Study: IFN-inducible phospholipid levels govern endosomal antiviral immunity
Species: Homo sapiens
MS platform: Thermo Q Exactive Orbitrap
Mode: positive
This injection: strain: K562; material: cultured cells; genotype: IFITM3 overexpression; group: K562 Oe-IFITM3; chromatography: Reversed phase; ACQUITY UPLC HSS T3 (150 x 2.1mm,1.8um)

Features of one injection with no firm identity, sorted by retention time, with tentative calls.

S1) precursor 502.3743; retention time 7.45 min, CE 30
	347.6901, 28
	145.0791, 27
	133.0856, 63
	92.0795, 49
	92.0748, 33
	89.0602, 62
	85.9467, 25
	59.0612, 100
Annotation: Ion formula C27H52NO7+; adduct and structure open. A better scan would help confirm this. Much of the strong signal is not assigned to this ion.

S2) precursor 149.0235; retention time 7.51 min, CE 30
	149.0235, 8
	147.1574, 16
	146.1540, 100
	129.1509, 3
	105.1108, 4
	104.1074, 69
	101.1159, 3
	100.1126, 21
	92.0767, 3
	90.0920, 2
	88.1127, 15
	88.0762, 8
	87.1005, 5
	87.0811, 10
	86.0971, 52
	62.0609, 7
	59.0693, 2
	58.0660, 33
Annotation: No formula scored well. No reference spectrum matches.

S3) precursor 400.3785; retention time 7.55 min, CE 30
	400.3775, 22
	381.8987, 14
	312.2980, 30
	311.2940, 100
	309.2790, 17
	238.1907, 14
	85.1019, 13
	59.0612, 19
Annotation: Ion formula C24H50NO3+; adduct and structure open. A better scan would help confirm this.

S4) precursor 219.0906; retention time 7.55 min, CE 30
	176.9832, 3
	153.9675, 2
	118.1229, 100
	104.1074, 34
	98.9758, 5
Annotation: By mass alone: 118.1229 C6H16NO+, 104.1074 C5H14NO+. Possible markers: 104.1074 (choline). No formula scored well. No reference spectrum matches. The spectrum may be mixed.

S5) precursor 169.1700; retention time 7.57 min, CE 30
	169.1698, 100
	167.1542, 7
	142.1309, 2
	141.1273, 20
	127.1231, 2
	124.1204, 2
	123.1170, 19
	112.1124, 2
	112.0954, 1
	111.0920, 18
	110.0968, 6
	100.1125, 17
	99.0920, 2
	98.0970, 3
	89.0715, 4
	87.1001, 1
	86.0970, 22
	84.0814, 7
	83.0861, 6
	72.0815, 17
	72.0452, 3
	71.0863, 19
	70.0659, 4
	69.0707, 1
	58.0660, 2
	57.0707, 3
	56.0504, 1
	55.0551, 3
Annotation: Best ion formula, uncertain: C10H21N2+. Estimated probability 0.56.
Fragment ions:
- 55.0551 C4H7+ (loss of C6H14N2)
- 56.0504 C3H6N+ (loss of C7H15N)
- 57.0707 C4H9+ (loss of C6H12N2)
- 58.0660 C3H8N+ (loss of C7H13N)
- 69.0707 C5H9+ (loss of C5H12N2)
- 70.0659 C4H8N+ (loss of C6H13N)
- 71.0863 C5H11+ (loss of C5H10N2)
- 72.0815 C4H10N+ (loss of C6H11N)
- 83.0861 C6H11+ (loss of C4H10N2)
- 84.0814 C5H10N+ (loss of C5H11N)
- 86.0970 C5H12N+ (loss of C5H9N)
- 98.0970 C6H12N+ (loss of C4H9N)
- 99.0920 C5H11N2+ (loss of C5H10)
- 100.1125 C6H14N+ (loss of C4H7N)
- 110.0968 C7H12N+ (loss of C3H9N)
- 111.0920 C6H11N2+ (loss of C4H10)
- 112.1124 C7H14N+ (loss of C3H7N)
- 123.1170 C9H15+ (loss of CH6N2)
- 127.1231 C7H15N2+ (loss of C3H6)
- 169.1698 C10H21N2+ precursor

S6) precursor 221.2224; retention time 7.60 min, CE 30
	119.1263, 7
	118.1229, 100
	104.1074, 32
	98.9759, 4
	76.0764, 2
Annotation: By mass alone: 118.1229 C6H16NO+, 104.1074 C5H14NO+. Possible markers: 104.1074 (choline). No formula scored well. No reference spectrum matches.

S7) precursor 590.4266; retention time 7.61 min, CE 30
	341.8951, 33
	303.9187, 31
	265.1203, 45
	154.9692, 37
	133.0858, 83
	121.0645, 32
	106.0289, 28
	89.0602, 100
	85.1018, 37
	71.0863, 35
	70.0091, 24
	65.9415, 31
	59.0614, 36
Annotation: Best ion formula, uncertain: C31H60NO9+. Estimated probability 0.79.
Fragment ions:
- 71.0863 C5H11+
- 85.1018 C6H13+
- 121.0645 C8H9O+

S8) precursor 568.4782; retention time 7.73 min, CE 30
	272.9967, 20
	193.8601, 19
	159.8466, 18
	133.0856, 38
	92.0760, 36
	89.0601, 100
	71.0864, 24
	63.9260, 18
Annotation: C30H66NO8+; most likely C30H62O8 as [M+NH4]+. No structure assigned. A better scan would help confirm this. Estimated probability 0.77.
Candidates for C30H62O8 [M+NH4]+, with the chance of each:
- CCCCCCCCCCCCCCCCOCCOCCOCCOCCOCCOCCOCCO, p=0.33
- CCCCCCCCOCCOCCOCCOCCOCCOCCOCCOCCCCCCCC, p=0.10
- CCCCCCCCCCOCCOCCOCCOCCOCCOCCOCCOCCCCCC, p=0.07
- none of these, p=0.50
Fragment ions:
- 71.0864 C5H11+

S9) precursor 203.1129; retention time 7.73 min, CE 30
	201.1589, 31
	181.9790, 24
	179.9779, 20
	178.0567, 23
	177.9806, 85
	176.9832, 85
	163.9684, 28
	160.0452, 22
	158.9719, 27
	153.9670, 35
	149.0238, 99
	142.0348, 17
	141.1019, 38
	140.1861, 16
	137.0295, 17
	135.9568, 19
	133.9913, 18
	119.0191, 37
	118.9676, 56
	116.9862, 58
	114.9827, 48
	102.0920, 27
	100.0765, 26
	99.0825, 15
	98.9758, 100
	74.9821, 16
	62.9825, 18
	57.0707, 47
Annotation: By mass alone: 102.0920 C5H12NO+, 100.0765 C5H10NO+. No formula scored well. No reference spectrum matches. The spectrum may be mixed.

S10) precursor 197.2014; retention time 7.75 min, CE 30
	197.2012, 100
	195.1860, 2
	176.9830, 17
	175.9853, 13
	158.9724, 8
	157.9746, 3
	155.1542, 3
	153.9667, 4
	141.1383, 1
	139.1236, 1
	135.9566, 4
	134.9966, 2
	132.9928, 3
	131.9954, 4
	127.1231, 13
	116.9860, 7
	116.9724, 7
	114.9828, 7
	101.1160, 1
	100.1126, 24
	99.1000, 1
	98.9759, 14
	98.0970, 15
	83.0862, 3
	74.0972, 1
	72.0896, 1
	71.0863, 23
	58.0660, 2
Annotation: Best ion formula, uncertain: C12H25N2+. This spectrum alone may not be enough to confirm it.

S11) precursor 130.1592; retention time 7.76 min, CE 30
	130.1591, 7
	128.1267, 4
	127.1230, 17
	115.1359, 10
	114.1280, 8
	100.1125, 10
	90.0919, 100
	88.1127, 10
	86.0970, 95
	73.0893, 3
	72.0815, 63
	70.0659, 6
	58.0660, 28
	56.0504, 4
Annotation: Ion formula C8H20N+; adduct and structure open. Class: Organonitrogen compounds. Estimated probability 0.95.
Candidates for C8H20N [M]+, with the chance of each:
- diethyl-methyl-propylazanium, CCC[N+](C)(CC)CC, p=0.06
- Tetraethylammonium, CC[N+](CC)(CC)CC, p=0.04
- none of these, p=0.90
Fragment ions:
- 58.0660 C3H8N+ (loss of C5H12)
- 72.0815 C4H10N+ (loss of C4H10)
- 86.0970 C5H12N+ (loss of C3H8)
- 88.1127 C5H14N+ (loss of C3H6)
- 100.1125 C6H14N+ (loss of C2H6)
- 114.1280 C7H16N+ (loss of CH4)
- 130.1591 C8H20N+ precursor

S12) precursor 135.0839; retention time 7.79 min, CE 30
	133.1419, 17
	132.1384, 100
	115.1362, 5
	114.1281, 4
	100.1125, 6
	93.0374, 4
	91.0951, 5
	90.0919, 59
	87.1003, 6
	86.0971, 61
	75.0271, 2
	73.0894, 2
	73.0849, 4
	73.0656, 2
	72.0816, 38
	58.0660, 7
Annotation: No formula scored well. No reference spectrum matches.

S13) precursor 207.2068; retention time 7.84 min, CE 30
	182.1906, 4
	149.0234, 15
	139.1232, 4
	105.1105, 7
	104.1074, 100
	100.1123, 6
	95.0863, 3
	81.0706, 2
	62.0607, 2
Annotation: The ion at 104.1074 would be the monomer if this is a proton-bound dimer. By mass alone: 104.1074 C5H14NO+. Possible markers: 104.1074 (choline). No formula scored well. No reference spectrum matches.

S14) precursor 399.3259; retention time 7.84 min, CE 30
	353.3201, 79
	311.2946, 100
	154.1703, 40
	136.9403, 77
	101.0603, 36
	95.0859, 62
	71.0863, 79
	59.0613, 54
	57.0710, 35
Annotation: Best ion formula, uncertain: C27H43O2+. A better scan would help confirm this.

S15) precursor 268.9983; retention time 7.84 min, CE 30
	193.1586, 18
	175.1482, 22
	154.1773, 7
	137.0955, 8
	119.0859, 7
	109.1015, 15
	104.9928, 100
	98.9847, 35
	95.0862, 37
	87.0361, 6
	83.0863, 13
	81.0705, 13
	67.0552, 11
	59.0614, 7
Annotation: Probably not a sample metabolite as such: salt cluster ion, C6H9O6Na4+. A better scan would help confirm this. Estimated probability 0.95.

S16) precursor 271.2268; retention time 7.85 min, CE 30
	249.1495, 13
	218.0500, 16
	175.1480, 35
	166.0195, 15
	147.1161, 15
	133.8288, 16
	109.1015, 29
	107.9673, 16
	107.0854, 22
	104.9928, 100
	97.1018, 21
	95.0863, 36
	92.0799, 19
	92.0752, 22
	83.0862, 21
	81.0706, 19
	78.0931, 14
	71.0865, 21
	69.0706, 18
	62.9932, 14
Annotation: Best ion formula, uncertain: C16H31O3+. This spectrum alone may not be enough to confirm it. Much of the strong signal is not assigned to this ion.

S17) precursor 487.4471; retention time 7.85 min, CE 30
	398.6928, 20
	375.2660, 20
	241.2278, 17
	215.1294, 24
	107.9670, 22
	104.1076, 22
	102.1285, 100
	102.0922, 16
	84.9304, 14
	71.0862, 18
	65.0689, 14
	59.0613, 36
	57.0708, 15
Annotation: By mass alone: 104.1076 C5H14NO+, 102.1285 C6H16N+, 102.0922 C5H12NO+, 71.0862 C5H11+. Possible markers: 104.1076 (choline). No formula scored well. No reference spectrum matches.

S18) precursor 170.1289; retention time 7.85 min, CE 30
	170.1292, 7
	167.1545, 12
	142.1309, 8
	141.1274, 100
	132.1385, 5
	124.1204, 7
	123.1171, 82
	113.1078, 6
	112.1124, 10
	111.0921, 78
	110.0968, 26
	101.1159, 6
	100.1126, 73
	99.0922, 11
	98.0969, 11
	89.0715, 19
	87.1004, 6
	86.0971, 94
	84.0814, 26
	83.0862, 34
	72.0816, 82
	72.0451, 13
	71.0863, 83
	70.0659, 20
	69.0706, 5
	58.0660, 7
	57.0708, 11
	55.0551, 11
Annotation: Best ion formula, uncertain: C8H16N3O+. Estimated probability 0.59. The spectrum may be mixed.
Fragment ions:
- 55.0551 C4H7+ (loss of C4H9N3O)
- 57.0708 C4H9+ (loss of C4H7N3O)
- 58.0660 C3H8N+ (loss of C5H8N2O)
- 69.0706 C5H9+ (loss of C3H7N3O)
- 70.0659 C4H8N+ (loss of C4H8N2O)
- 71.0863 C5H11+ (loss of C3H5N3O)
- 72.0451 C3H6NO+ (loss of C5H10N2)
- 72.0816 C4H10N+ (loss of C4H6N2O)
- 83.0862 C6H11+ (loss of C2H5N3O)
- 84.0814 C5H10N+ (loss of C3H6N2O)
- 86.0971 C5H12N+ (loss of C3H4N2O)
- 89.0715 C3H9N2O+ (loss of C5H7N)
- 98.0969 C6H12N+ (loss of C2H4N2O)
- 99.0922 C5H11N2+ (loss of C3H5NO)
- 100.1126 C6H14N+ (loss of C2H2N2O)
- 110.0968 C7H12N+ (loss of CH4N2O)
- 111.0921 C6H11N2+ (loss of C2H5NO)
- 112.1124 C7H14N+ (loss of CH2N2O)
- 113.1078 C6H13N2+ (loss of C2H3NO)
- 170.1292 C8H16N3O+ precursor

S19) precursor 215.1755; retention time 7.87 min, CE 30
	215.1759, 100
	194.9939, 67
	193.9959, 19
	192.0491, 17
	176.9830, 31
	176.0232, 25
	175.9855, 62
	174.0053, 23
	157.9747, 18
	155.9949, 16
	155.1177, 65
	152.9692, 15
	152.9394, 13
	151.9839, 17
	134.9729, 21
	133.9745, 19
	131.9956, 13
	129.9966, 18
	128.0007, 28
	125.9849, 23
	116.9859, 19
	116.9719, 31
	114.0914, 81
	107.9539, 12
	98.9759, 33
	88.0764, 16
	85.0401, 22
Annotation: Best ion formula, uncertain: C11H23N2O2+. This spectrum alone may not be enough to confirm it. Much of the strong signal is not assigned to this ion.
